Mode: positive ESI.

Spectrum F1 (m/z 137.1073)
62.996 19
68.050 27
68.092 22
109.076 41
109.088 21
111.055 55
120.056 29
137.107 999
Likely formula C8H12N2 ([M+H]+, ion C8H13N2+). Elutes at 9.5 min.

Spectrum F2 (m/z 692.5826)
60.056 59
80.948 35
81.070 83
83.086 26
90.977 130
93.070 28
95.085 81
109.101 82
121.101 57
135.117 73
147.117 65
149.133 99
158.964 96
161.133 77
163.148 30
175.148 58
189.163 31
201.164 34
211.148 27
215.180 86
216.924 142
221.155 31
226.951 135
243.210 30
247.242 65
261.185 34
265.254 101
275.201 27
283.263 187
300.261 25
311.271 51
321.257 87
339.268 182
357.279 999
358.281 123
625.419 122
Likely formula C42H74O6 ([M+NH4]+, ion C42H78NO6+). Elutes at 9.4 min.
Candidates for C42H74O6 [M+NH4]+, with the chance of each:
- CCCCCCC(O)CCCCCCCCCCC(=O)OC1CCC2(C)C(C1)CC(O)C1C2CCC2(C)C(C(C)CCC(=O)O)CCC12 (in silico), p=5%
- CCCCCCC(O)CCCCCCCCCCC(=O)OC1CCC2(C)C(CCC3C2CC(O)C2(C)C(C(C)CCC(=O)O)CCC32)C1 (in silico), p=5%
- other, p=90%
Assigned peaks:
- m/z 357.279 C24H37O2+
- m/z 339.268 C24H35O+
- m/z 321.257 C24H33+
- m/z 283.263 C18H35O2+
- m/z 265.254 C18H33O+
- m/z 247.242 C18H31+
- m/z 215.180 C16H23+
- m/z 175.148 C13H19+
- m/z 161.133 C12H17+
- m/z 149.133 C11H17+
- m/z 147.117 C11H15+
- m/z 135.117 C10H15+
- m/z 121.101 C9H13+
- m/z 109.101 C8H13+
- m/z 95.085 C7H11+
- m/z 81.070 C6H9+

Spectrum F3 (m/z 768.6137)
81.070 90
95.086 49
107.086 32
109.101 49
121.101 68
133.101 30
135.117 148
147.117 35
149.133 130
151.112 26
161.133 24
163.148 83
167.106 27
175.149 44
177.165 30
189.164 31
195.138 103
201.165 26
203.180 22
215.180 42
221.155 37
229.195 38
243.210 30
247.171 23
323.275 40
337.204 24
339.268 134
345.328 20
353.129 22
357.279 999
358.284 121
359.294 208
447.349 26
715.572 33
Tentatively CC(CCC(=O)O)C1CCC2C3CCC4CC(OC(=O)CCC(C)C5CCC6C7C(O)CC8CC(O)CCC8(C)C7CCC56C)CCC4(C)C3CCC12C or a related isomer (C48H78O6, [M+NH4]+). Elutes at 9.5 min.
Candidates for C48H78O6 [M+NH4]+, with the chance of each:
- CC(CCC(=O)O)C1CCC2C3CCC4CC(OC(=O)CCC(C)C5CCC6C7C(O)CC8CC(O)CCC8(C)C7CCC56C)CCC4(C)C3CCC12C, p=6%
- CC(CCC(=O)O)C1CCC2C3CCC4CC(OC(=O)CCC(C)C5CCC6C7CC(O)C8CC(O)CCC8(C)C7CCC56C)CCC4(C)C3CCC12C, p=5%
- CC(CCC(=O)OC1CCC2(C)C(C1)CC(O)C1C2CCC2(C)C(C(C)CCC(=O)O)CCC12)C1CCC2C3C(O)CC4CCCCC4(C)C3CCC12C, p=4%
- other, p=85%
Assigned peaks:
- m/z 359.294 C24H39O2+
- m/z 357.279 C24H37O2+
- m/z 339.268 C24H35O+
- m/z 215.180 C16H23+
- m/z 195.138 C12H19O2+
- m/z 175.149 C13H19+
- m/z 163.148 C12H19+
- m/z 149.133 C11H17+
- m/z 135.117 C10H15+
- m/z 121.101 C9H13+
- m/z 109.101 C8H13+
- m/z 95.086 C7H11+
- m/z 81.070 C6H9+

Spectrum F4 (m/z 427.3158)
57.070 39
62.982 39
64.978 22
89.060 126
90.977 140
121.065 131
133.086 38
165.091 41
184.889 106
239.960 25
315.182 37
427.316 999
Low-mass fragments fit 133.086 C6H13O3+, 121.065 C8H9O+, 89.060 C4H9O2+, 57.070 C4H9+. Often a marker: 133.086 (polyethylene glycol unit), 89.060 (polyethylene glycol unit); isomers are possible. No confident formula. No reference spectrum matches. Elutes at 9.2 min.

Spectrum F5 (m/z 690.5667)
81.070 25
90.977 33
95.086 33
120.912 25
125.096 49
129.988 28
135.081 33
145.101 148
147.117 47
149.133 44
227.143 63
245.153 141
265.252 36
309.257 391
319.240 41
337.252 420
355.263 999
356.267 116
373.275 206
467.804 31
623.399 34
Likely formula C42H72O6 ([M+NH4]+, ion C42H76NO6+). Likely class: Steroids and steroid derivatives. A better scan would help confirm this. Elutes at 9.2 min.
Candidates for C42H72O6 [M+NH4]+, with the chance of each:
- CCCCCCCCC=CCCCCCCCC(=O)OC1CCC2(C)C(C1)CC(O)C1C2CC(O)C2(C)C(C(C)CCC(=O)O)CCC12, p=8%
- CCCCCCC(O)CCCCCCCCCCC(=O)OC1CCC2(C)C(CCC3C2CC(=O)C2(C)C(C(C)CCC(=O)O)CCC32)C1 (in silico), p=3%
- other, p=89%
Assigned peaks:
- m/z 373.275 C24H37O3+
- m/z 355.263 C24H35O2+
- m/z 337.252 C24H33O+
- m/z 309.257 C23H33+
- m/z 245.153 C16H21O2+
- m/z 227.143 C16H19O+
- m/z 149.133 C11H17+
- m/z 147.117 C11H15+
- m/z 145.101 C11H13+
- m/z 125.096 C8H13O+

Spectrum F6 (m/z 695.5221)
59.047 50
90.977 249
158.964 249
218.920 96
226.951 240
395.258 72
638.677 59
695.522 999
Reads as inorganic or metal-containing ion. Elutes at 9.2 min.

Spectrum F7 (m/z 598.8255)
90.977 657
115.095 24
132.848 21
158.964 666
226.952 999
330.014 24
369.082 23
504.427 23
Reads as inorganic or metal-containing ion. Elutes at 9.2 min.

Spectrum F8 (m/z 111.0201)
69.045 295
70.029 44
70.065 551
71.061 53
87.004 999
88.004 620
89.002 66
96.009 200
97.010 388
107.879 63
No confident formula. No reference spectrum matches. Elutes at 9.5 min.

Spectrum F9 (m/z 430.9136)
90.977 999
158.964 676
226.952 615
Probably not a sample metabolite as such: salt cluster ion, C6H6O12Na7+. Elutes at 9.4 min.

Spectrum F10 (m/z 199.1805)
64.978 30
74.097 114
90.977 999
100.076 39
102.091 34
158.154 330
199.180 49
Ion formula probably C11H23N2O+. Much of the strong signal is not assigned to this ion. Elutes at 9.4 min.

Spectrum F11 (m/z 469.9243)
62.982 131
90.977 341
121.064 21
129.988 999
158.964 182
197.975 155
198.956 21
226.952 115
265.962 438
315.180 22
Reads as inorganic or metal-containing ion. Elutes at 9.3 min.

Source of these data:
Organism or sample type: Homo sapiens
Acquired on: Q Exactive
Study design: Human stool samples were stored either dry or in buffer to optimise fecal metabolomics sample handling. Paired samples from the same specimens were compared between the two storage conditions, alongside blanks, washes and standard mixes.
This injection: method: C18 RP UHPLC positive, Q Exactive; treatment: stored in buffer; material: stool
Study: Neurogerm Core buffer-stored samples.
